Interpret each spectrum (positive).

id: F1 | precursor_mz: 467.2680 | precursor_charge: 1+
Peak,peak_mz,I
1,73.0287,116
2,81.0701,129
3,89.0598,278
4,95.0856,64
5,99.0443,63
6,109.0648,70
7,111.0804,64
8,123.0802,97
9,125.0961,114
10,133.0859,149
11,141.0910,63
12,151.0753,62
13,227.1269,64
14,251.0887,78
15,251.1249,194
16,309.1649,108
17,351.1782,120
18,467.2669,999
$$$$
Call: Low-mass fragments fit 95.0856 C7H11+, 89.0598 C4H9O2+, 81.0701 C6H9+, 73.0287 C3H5O2+. Formula: undetermined. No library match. Eluted at 155 s.

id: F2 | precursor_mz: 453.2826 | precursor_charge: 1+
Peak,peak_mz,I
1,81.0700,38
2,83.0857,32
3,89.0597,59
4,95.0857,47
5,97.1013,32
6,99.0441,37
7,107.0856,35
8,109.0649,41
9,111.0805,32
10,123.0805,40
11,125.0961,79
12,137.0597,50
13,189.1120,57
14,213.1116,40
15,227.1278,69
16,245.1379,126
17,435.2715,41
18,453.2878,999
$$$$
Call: Ion formula probably C25H41O7+. This scan alone may not settle the call. Eluted at 155 s.
Peak formulas, by exact mass: 453.2878: C25H41O7+ precursor | 435.2715: C25H39O6+ | 245.1379: C12H21O5+ | 227.1278: C12H19O4+ | 213.1116: C11H17O4+ | 189.1120: C9H17O4+ | 137.0597: C8H9O2+ | 125.0961: C8H13O+ | 111.0805: C7H11O+ | 109.0649: C7H9O+ | 107.0856: C8H11+ | 99.0441: C5H7O2+ | 97.1013: C7H13+ | 95.0857: C7H11+ | 83.0857: C6H11+ | 81.0700: C6H9+

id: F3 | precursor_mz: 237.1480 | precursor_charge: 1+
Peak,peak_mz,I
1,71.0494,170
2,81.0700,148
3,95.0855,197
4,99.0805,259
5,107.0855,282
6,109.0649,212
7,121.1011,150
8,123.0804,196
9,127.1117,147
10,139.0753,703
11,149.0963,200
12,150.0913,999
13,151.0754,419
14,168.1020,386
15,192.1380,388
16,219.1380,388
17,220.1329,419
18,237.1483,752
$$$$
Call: Ion C14H21O3+, likely [M+H]+ of C14H20O3; structure open. Eluted at 156 s.
Peak formulas, by exact mass: 237.1483: C14H21O3+ precursor | 219.1380: C14H19O2+ | 151.0754: C9H11O2+ | 149.0963: C10H13O+ | 139.0753: C8H11O2+ | 127.1117: C8H15O+ | 109.0649: C7H9O+ | 107.0855: C8H11+ | 99.0805: C6H11O+ | 95.0855: C7H11+ | 81.0700: C6H9+ | 71.0494: C4H7O+

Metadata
Organism or sample type: Homo sapiens
Mass spectrometer: Q Exactive
Sample metadata: method: C18 reverse phase, positive ESI, Q Exactive; extract: ethanol-water (9:1); material: arm skin swab; time: day 5
Tags: SEED, untargeted metabolomics, fecal
Accession: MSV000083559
